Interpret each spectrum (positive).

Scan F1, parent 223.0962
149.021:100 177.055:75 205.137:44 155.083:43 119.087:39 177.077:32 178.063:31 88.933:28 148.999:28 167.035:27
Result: Best ion formula, uncertain: C12H15O4+. Much of the strong signal is not assigned to this ion. It comes off at 268 s.

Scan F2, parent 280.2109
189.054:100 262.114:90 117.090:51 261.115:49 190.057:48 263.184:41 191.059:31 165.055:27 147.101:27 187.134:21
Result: Losses from the precursor: NH3 to 263.184. It comes off at 271 s.

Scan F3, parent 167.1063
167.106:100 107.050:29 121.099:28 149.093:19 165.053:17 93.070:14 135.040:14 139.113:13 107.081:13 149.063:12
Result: Likely formula C10H14O2 ([M+H]+, ion C10H15O2+). It comes off at 272 s.

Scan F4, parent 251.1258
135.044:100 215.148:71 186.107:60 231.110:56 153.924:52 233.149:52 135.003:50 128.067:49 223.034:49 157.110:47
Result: Best ion formula, uncertain: C12H20NaO4+. This ion alone may not settle the call. Much of the strong signal is not assigned to this ion. It comes off at 274 s.

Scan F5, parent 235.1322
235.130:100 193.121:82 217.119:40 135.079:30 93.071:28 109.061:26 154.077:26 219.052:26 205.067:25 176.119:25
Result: Losses from the precursor: C2H2O to 193.121. Small ions: 93.071 C7H9+. It comes off at 274 s.

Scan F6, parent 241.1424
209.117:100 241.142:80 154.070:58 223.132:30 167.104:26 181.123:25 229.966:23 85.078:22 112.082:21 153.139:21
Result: Composition C13H21O4+; not identified further. This scan alone may not settle the call. Much of the strong signal is not assigned to this ion. It comes off at 279 s.

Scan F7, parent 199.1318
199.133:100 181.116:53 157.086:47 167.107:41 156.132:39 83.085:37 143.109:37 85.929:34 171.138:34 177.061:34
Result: Best ion formula, uncertain: C11H19O3+. This scan alone may not settle the call. Much of the strong signal is not assigned to this ion. It comes off at 279 s.

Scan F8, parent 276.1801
209.117:100[C12H17O3+ loss of CH9NO2] 181.122:54[C11H17O2+ loss of C2H9NO3] 163.108:24 210.121:18 135.115:16 149.095:16[C10H13O+] 153.051:15 153.126:15 219.056:14 121.062:14
Result: Best ion formula, uncertain: C13H26NO5+. (p = 0.90). It comes off at 280 s.

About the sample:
Organism listed for the study: Homo sapiens
Acquired on: maXis
Run details: material: personal beauty product; method: UPLC-Q-TOF maXis positive mode
Data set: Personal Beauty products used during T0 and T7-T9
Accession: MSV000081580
